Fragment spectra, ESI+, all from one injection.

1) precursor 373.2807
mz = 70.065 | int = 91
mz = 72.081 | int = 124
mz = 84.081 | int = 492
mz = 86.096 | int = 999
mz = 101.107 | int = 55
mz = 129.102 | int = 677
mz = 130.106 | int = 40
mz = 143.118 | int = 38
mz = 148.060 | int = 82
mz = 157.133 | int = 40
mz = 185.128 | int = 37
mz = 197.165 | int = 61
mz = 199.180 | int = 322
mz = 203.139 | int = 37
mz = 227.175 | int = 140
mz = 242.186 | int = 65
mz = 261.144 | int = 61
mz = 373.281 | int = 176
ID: [M+H]+ of C18H36N4O4; a weak lead is Leu-Lys-Leu, CC(C)CC(N)C(=O)NC(CCCCN)C(=O)NC(CC(C)C)C(=O)O or something close to it. RT = 99 s.
Fragment ions: 70.065 C4H8N+; 72.081 C4H10N+; 84.081 C5H10N+; 86.096 C5H12N+; 101.107 C5H13N2+; 148.060 C5H10NO4+; 157.133 C8H17N2O+; 197.165 C11H21N2O+; 199.180 C11H23N2O+; 227.175 C12H23N2O2+; 242.186 C12H24N3O2+; 373.281 C18H37N4O4+ precursor

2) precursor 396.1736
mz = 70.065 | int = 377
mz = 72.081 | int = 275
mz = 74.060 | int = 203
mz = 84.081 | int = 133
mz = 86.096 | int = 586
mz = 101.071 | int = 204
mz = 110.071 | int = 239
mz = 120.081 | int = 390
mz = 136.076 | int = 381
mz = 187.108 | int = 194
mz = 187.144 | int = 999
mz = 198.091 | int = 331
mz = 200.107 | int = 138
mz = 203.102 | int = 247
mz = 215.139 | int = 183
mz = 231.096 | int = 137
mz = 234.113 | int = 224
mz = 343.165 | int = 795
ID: Best ion formula, uncertain: C18H26N3O7+. This scan alone may not settle the call. RT = 101 s.
Fragment ions: 70.065 C4H8N+; 72.081 C4H10N+; 74.060 C3H8NO+; 84.081 C5H10N+; 86.096 C5H12N+; 101.071 C4H9N2O+; 110.071 C5H8N3+; 136.076 C8H10NO+; 187.108 C8H15N2O3+; 187.144 C9H19N2O2+; 198.091 C13H12NO+; 200.107 C13H14NO+; 203.102 C8H15N2O4+; 215.139 C10H19N2O3+; 231.096 C9H15N2O5+; 234.113 C13H16NO3+
Possible structures for C18H25N3O7 [M+H]+ (probability): 21% Glu-Thr-Phe, CC(O)C(NC(=O)C(N)CCC(=O)O)C(=O)NC(Cc1ccccc1)C(=O)O; 79% something else

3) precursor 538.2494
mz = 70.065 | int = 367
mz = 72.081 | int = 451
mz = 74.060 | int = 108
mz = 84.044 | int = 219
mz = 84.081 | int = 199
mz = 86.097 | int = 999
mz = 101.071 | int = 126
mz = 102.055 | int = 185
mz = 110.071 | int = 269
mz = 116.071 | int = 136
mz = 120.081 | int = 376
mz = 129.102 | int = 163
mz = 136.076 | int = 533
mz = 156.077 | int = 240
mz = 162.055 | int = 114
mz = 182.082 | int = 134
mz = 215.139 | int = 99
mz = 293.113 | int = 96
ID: Low-mass fragments fit 116.071 C5H10NO2+, 102.055 C4H8NO2+, 101.071 C4H9N2O+, 86.097 C5H12N+, 84.081 C5H10N+, 84.044 C4H6NO+, 74.060 C3H8NO+, 72.081 C4H10N+, 70.065 C4H8N+. Possible markers: 86.097 (leucine or isoleucine immonium), 84.081 (lysine or pipecolate immonium), 84.044 (glutamate or glutamine fragment). Formula: undetermined. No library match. RT = 94 s

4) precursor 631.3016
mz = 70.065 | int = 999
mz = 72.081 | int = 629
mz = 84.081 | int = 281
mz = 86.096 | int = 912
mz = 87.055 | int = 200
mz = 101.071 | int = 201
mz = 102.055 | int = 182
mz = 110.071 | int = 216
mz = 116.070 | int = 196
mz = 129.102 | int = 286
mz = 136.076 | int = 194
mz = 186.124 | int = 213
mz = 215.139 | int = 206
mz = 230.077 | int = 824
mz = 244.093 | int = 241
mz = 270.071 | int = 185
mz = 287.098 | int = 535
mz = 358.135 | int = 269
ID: Low-mass fragments fit 116.070 C5H10NO2+, 102.055 C4H8NO2+, 101.071 C4H9N2O+, 87.055 C3H7N2O+, 86.096 C5H12N+, 84.081 C5H10N+, 72.081 C4H10N+, 70.065 C4H8N+. Possible markers: 86.096 (leucine or isoleucine immonium), 84.081 (lysine or pipecolate immonium), 70.065 (proline immonium). Formula: undetermined. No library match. RT = 101 s

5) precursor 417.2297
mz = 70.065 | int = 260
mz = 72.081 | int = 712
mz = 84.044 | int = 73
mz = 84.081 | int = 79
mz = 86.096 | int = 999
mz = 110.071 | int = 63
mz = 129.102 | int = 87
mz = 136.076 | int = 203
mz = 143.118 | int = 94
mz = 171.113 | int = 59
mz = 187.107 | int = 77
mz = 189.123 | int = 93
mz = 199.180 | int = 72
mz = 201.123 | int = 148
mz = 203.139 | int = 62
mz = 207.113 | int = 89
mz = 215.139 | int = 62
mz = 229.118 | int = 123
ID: Low-mass fragments fit 86.096 C5H12N+, 84.081 C5H10N+, 84.044 C4H6NO+, 72.081 C4H10N+, 70.065 C4H8N+. Possible markers: 86.096 (leucine or isoleucine immonium), 70.065 (proline immonium). Formula: undetermined. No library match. RT = 102 s

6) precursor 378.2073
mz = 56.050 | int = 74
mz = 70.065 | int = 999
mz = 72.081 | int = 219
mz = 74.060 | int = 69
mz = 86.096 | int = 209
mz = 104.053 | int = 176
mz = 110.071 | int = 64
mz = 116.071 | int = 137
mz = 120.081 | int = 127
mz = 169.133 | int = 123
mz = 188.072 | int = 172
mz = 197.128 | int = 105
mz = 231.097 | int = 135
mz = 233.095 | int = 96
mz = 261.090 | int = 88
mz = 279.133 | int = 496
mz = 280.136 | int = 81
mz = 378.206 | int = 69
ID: Low-mass fragments fit 116.071 C5H10NO2+, 86.096 C5H12N+, 74.060 C3H8NO+, 72.081 C4H10N+, 70.065 C4H8N+, 56.050 C3H6N+. Possible markers: 86.096 (leucine or isoleucine immonium), 70.065 (proline immonium). Formula: undetermined. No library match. RT = 100 s

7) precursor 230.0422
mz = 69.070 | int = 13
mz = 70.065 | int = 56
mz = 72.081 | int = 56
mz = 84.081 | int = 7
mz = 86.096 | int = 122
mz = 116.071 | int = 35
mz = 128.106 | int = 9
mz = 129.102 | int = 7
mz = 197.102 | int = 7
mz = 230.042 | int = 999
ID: Tentative formulas, best first: C5H13NO7P+ 0.74; C7H13KNO5+ 0.10. Under C5H13NO7P+: fragments: 116.071 C5H10NO2+, 84.081 C5H10N+, 72.081 C4H10N+, 70.065 C4H8N+, 69.070 C5H9+. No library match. RT = 95 s

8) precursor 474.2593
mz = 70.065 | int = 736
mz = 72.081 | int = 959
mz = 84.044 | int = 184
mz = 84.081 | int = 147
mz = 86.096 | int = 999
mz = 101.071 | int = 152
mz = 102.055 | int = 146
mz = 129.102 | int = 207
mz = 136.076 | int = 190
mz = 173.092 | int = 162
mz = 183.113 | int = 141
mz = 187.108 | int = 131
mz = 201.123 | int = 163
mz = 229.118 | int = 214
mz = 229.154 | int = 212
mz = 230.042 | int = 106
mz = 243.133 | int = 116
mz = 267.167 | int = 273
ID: Low-mass fragments fit 102.055 C4H8NO2+, 101.071 C4H9N2O+, 86.096 C5H12N+, 84.081 C5H10N+, 84.044 C4H6NO+, 72.081 C4H10N+, 70.065 C4H8N+. Possible markers: 86.096 (leucine or isoleucine immonium), 84.044 (glutamate or glutamine fragment), 70.065 (proline immonium). Tentative formulas, best first: C25H36N3O6+ 0.14. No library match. RT = 99 s

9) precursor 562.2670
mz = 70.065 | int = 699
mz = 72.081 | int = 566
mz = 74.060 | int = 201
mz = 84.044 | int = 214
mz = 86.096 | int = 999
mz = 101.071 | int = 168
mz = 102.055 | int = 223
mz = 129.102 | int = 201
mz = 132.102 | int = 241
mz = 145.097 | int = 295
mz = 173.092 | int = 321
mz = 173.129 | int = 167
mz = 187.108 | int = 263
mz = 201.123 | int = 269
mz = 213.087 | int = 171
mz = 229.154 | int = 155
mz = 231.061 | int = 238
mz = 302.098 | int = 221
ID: C23H40N5O11+; most likely C23H39N5O11 as [M+H]+. No structure assigned. RT = 102 s.
Fragment ions: 70.065 C4H8N+; 72.081 C4H10N+; 74.060 C3H8NO+; 84.044 C4H6NO+; 86.096 C5H12N+; 101.071 C4H9N2O+; 102.055 C4H8NO2+; 132.102 C6H14NO2+; 145.097 C6H13N2O2+; 173.092 C7H13N2O3+; 173.129 C8H17N2O2+; 187.108 C8H15N2O3+; 201.123 C9H17N2O3+; 213.087 C9H13N2O4+; 229.154 C11H21N2O3+; 231.061 C8H11N2O6+

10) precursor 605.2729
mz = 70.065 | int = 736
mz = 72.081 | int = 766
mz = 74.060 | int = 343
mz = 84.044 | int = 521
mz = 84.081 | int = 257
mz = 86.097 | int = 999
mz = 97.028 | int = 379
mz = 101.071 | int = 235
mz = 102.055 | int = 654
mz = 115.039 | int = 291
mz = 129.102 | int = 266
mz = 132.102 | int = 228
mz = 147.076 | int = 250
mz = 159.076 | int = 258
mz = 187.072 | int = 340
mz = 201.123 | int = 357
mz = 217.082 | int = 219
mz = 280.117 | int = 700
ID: Low-mass fragments fit 159.076 C6H11N2O3+, 147.076 C5H11N2O3+, 115.039 C5H7O3+, 102.055 C4H8NO2+, 101.071 C4H9N2O+, 86.097 C5H12N+, 84.081 C5H10N+, 84.044 C4H6NO+, 74.060 C3H8NO+, 72.081 C4H10N+, 70.065 C4H8N+. Possible markers: 86.097 (leucine or isoleucine immonium), 84.081 (lysine or pipecolate immonium), 84.044 (glutamate or glutamine fragment). Tentative formulas, best first: C23H45N2O16+ 0.11. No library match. RT = 93 s

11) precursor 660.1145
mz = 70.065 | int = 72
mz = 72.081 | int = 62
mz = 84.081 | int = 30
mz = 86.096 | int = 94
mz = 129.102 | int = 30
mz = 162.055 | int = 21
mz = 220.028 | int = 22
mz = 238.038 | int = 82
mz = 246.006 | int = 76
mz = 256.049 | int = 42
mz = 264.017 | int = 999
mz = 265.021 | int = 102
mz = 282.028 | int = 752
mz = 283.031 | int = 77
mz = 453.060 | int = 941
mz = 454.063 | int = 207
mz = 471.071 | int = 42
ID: Low-mass fragments fit 86.096 C5H12N+, 72.081 C4H10N+, 70.065 C4H8N+. Formula: undetermined. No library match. RT = 97 s

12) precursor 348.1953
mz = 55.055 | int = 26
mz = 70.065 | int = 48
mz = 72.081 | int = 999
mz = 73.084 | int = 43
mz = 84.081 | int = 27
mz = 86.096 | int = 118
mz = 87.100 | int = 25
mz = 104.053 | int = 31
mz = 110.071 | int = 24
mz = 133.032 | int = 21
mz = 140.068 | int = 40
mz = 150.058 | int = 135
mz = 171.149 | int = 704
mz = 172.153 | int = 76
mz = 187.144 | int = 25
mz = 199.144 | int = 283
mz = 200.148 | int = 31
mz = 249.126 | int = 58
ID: [M+H]+ of C15H29N3O4S; a weak lead is Val-Val-Met, CSCCC(NC(=O)C(NC(=O)C(N)C(C)C)C(C)C)C(=O)O or something close to it. RT = 98 s.
Fragment ions: 70.065 C4H8N+; 72.081 C4H10N+; 86.096 C5H12N+; 150.058 C5H12NO2S+; 171.149 C9H19N2O+; 199.144 C10H19N2O2+; 249.126 C10H21N2O3S+ (C5H9NO lost)
Possible structures for C15H29N3O4S [M+H]+ (probability): 55% Val-Val-Met, CSCCC(NC(=O)C(NC(=O)C(N)C(C)C)C(C)C)C(=O)O; 45% something else

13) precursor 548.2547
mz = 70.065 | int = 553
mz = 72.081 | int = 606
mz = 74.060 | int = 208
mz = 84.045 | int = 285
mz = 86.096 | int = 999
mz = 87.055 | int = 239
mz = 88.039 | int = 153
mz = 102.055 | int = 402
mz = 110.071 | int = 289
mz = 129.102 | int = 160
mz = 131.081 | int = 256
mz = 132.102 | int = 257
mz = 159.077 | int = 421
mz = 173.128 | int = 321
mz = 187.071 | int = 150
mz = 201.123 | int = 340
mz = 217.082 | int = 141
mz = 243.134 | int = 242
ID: Best ion formula, uncertain: C22H38N5O11+. This scan alone may not settle the call. RT = 98 s.
Fragment ions: 70.065 C4H8N+; 72.081 C4H10N+; 74.060 C3H8NO+; 84.045 C4H6NO+; 86.096 C5H12N+; 87.055 C3H7N2O+; 88.039 C3H6NO2+; 102.055 C4H8NO2+; 110.071 C5H8N3+; 131.081 C5H11N2O2+; 132.102 C6H14NO2+; 159.077 C6H11N2O3+; 173.128 C8H17N2O2+; 187.071 C7H11N2O4+; 201.123 C9H17N2O3+; 217.082 C8H13N2O5+; 243.134 C11H19N2O4+

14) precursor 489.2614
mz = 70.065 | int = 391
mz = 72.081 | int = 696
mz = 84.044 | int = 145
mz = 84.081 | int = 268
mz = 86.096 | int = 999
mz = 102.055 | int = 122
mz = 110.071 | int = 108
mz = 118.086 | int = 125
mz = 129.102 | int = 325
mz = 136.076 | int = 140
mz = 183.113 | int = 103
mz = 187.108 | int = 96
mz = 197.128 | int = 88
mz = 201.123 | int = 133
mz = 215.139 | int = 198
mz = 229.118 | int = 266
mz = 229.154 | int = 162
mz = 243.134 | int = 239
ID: Low-mass fragments fit 118.086 C5H12NO2+, 102.055 C4H8NO2+, 86.096 C5H12N+, 84.081 C5H10N+, 84.044 C4H6NO+, 72.081 C4H10N+, 70.065 C4H8N+. Possible markers: 86.096 (leucine or isoleucine immonium), 84.081 (lysine or pipecolate immonium), 70.065 (proline immonium). Formula: undetermined. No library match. RT = 102 s

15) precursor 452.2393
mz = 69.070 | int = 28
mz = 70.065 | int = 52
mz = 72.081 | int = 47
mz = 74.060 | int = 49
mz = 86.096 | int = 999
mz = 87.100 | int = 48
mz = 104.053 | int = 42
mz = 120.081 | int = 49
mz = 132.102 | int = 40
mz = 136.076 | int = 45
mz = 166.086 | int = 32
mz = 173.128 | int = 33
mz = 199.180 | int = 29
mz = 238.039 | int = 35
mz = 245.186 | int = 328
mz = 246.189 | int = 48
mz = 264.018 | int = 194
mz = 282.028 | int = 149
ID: Low-mass fragments fit 86.096 C5H12N+, 70.065 C4H8N+. Possible markers: 86.096 (leucine or isoleucine immonium). Formula: undetermined. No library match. RT = 97 s

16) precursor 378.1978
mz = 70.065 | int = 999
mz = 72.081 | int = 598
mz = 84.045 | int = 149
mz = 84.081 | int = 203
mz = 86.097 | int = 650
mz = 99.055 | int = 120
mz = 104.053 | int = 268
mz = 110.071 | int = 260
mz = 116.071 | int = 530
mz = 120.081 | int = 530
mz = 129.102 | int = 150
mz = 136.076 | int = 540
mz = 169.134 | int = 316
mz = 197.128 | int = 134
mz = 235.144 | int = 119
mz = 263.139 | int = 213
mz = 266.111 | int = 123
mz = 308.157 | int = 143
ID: Low-mass fragments fit 116.071 C5H10NO2+, 99.055 C4H7N2O+, 86.097 C5H12N+, 84.081 C5H10N+, 84.045 C4H6NO+, 72.081 C4H10N+, 70.065 C4H8N+. Possible markers: 86.097 (leucine or isoleucine immonium), 84.081 (lysine or pipecolate immonium), 70.065 (proline immonium). Formula: undetermined. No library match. RT = 94 s

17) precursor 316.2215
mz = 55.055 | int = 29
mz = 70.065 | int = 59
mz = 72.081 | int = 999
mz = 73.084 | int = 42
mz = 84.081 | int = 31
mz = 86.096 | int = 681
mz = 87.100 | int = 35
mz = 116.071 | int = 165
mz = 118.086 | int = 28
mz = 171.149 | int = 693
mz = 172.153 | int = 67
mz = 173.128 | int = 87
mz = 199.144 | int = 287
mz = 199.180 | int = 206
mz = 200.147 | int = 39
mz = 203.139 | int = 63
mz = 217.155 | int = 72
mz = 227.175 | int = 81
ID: Likely CC(C)C(N)C(=O)NC(C(=O)NC(C(=O)O)C(C)C)C(C)C or a close isomer (C15H29N3O4, [M+H]+). RT = 97 s.
Fragment ions: 70.065 C4H8N+; 72.081 C4H10N+; 86.096 C5H12N+; 116.071 C5H10NO2+; 171.149 C9H19N2O+; 173.128 C8H17N2O2+; 199.144 C10H19N2O2+; 199.180 C11H23N2O+; 203.139 C9H19N2O3+; 217.155 C10H21N2O3+ (C5H9NO lost); 227.175 C12H23N2O2+ (C3H7NO2 lost)
Possible structures for C15H29N3O4 [M+H]+ (probability): 70% CC(C)C(N)C(=O)NC(C(=O)NC(C(=O)O)C(C)C)C(C)C; 30% something else

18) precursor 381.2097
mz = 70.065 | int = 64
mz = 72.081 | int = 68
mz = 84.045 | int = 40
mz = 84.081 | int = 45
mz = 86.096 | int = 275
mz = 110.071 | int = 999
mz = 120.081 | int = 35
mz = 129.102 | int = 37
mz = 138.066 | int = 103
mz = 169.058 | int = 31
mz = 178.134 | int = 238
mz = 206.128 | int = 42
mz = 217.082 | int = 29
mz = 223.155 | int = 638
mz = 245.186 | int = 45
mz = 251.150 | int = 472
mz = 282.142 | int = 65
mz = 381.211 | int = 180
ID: Low-mass fragments fit 86.096 C5H12N+, 72.081 C4H10N+, 70.065 C4H8N+. Possible markers: 86.096 (leucine or isoleucine immonium). Formula: undetermined. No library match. RT = 94 s

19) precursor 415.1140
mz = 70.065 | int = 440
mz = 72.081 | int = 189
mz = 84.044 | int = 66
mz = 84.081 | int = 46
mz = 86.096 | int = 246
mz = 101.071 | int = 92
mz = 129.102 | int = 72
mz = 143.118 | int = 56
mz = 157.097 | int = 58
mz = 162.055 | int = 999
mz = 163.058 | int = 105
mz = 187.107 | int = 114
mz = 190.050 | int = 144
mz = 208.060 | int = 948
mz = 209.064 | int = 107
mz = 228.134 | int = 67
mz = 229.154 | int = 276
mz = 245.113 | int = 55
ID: Best ion formula, uncertain: C20H19N2O8+. RT = 94 s.
Fragment ions: 70.065 C4H8N+; 72.081 C4H10N+; 84.044 C4H6NO+; 84.081 C5H10N+; 101.071 C4H9N2O+; 162.055 C9H8NO2+; 190.050 C10H8NO3+; 208.060 C10H10NO4+

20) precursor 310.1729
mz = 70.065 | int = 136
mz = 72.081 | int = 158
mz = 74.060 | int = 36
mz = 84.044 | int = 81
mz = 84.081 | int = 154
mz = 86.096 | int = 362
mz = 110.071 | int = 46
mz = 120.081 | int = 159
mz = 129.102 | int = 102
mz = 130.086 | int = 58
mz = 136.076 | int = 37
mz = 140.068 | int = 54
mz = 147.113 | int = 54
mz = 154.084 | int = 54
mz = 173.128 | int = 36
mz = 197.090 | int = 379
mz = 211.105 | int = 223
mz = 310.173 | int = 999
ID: C13H25N3NaO4+; most likely C13H25N3O4 as [M+Na]+. No structure assigned. RT = 101 s.
Fragment ions: 70.065 C4H8N+; 72.081 C4H10N+; 74.060 C3H8NO+; 84.044 C4H6NO+; 84.081 C5H10N+; 86.096 C5H12N+; 110.071 C5H8N3+; 130.086 C6H12NO2+; 136.076 C8H10NO+; 140.068 C5H11NNaO2+; 147.113 C6H15N2O2+; 154.084 C6H13NNaO2+; 173.128 C8H17N2O2+; 197.090 C7H14N2NaO3+; 211.105 C8H16N2NaO3+ (C5H9NO lost); 310.173 C13H25N3NaO4+ precursor
Possible structures for C13H25N3O4 [M+Na]+ (probability): 13% Ile-Gly-Val, CCC(C)C(N)C(=O)NCC(=O)NC(C(=O)O)C(C)C; 87% something else

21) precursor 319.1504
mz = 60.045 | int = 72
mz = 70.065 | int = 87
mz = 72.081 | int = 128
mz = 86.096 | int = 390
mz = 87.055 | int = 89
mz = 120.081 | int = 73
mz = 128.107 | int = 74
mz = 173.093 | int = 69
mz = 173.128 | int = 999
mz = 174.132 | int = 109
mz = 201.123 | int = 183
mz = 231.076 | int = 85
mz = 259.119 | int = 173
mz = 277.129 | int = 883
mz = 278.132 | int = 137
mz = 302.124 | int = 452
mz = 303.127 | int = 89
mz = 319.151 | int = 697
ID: Best ion formula, uncertain: C14H19N6O3+. This scan alone may not settle the call. RT = 98 s.
Fragment ions: 60.045 C2H6NO+; 70.065 C4H8N+; 72.081 C4H10N+; 86.096 C5H12N+; 87.055 C3H7N2O+; 128.107 C7H14NO+; 173.093 C7H13N2O3+; 231.076 C12H11N2O3+ (C2H8N4 lost); 259.119 C13H15N4O2+ (CH4N2O lost); 277.129 C13H17N4O3+ (CH2N2 lost); 302.124 C14H16N5O3+ (NH3 lost); 319.151 C14H19N6O3+ precursor

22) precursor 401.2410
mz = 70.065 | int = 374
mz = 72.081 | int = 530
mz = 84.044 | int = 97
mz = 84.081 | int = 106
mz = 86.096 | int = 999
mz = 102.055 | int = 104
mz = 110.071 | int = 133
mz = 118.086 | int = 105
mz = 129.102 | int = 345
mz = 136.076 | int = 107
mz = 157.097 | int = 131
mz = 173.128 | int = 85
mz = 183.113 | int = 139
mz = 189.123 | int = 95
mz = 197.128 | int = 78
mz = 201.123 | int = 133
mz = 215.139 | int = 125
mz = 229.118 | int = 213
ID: C18H33N4O6+; most likely C18H32N4O6 as [M+H]+. No structure assigned. RT = 101 s.
Fragment ions: 70.065 C4H8N+; 72.081 C4H10N+; 84.044 C4H6NO+; 84.081 C5H10N+; 86.096 C5H12N+; 102.055 C4H8NO2+; 110.071 C5H8N3+; 118.086 C5H12NO2+; 136.076 C8H10NO+; 157.097 C7H13N2O2+; 173.128 C8H17N2O2+; 183.113 C9H15N2O2+; 189.123 C8H17N2O3+; 197.128 C10H17N2O2+; 201.123 C9H17N2O3+; 215.139 C10H19N2O3+; 229.118 C10H17N2O4+

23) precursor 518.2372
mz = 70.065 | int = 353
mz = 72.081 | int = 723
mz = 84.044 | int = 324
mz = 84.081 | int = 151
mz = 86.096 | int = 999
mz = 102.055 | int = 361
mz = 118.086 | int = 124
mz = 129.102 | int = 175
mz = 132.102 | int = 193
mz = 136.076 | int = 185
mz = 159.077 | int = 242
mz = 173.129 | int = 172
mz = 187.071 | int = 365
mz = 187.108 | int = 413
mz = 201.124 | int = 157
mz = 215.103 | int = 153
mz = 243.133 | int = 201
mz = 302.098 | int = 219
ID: Low-mass fragments fit 118.086 C5H12NO2+, 102.055 C4H8NO2+, 86.096 C5H12N+, 84.081 C5H10N+, 84.044 C4H6NO+, 72.081 C4H10N+, 70.065 C4H8N+. Possible markers: 86.096 (leucine or isoleucine immonium), 84.081 (lysine or pipecolate immonium), 84.044 (glutamate or glutamine fragment). Formula: undetermined. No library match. RT = 94 s

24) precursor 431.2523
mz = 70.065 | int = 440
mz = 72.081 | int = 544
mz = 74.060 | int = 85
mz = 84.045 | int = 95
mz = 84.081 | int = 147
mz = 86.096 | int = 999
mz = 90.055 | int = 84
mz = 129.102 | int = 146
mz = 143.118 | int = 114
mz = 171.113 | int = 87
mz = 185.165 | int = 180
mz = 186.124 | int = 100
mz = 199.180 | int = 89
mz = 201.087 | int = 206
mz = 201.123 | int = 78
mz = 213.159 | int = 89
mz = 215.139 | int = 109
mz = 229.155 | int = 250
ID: Best ion formula, uncertain: C19H35N4O7+. RT = 96 s.
Fragment ions: 70.065 C4H8N+; 72.081 C4H10N+; 74.060 C3H8NO+; 84.045 C4H6NO+; 84.081 C5H10N+; 86.096 C5H12N+; 90.055 C3H8NO2+; 143.118 C7H15N2O+; 171.113 C8H15N2O2+; 185.165 C10H21N2O+; 186.124 C8H16N3O2+; 199.180 C11H23N2O+; 201.087 C8H13N2O4+; 201.123 C9H17N2O3+; 213.159 C11H21N2O2+; 215.139 C10H19N2O3+; 229.155 C11H21N2O3+

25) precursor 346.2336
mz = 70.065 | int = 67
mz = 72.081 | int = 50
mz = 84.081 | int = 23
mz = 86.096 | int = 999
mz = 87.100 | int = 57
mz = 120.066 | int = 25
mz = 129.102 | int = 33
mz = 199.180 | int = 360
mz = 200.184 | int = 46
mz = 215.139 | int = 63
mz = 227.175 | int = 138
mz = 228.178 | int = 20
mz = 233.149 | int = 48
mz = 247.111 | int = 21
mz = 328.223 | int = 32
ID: [M+H]+ of C16H31N3O5; a weak lead is Leu-Leu-Thr, CC(C)CC(N)C(=O)NC(CC(C)C)C(=O)NC(C(=O)O)C(C)O or something close to it. RT = 94 s.
Fragment ions: 70.065 C4H8N+; 72.081 C4H10N+; 86.096 C5H12N+; 199.180 C11H23N2O+; 215.139 C10H19N2O3+; 227.175 C12H23N2O2+; 233.149 C10H21N2O4+

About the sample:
Organism: Mus musculus
Acquired on: Q Exactive
Study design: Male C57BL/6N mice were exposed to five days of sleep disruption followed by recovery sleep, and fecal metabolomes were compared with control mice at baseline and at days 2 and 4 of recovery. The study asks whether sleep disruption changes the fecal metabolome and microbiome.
Strain: C57BL/6N
Method: C18 UHPLC, Q Exactive, positive mode
Material: feces
Project: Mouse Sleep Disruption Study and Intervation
Keywords: Sleep Disruption
MassIVE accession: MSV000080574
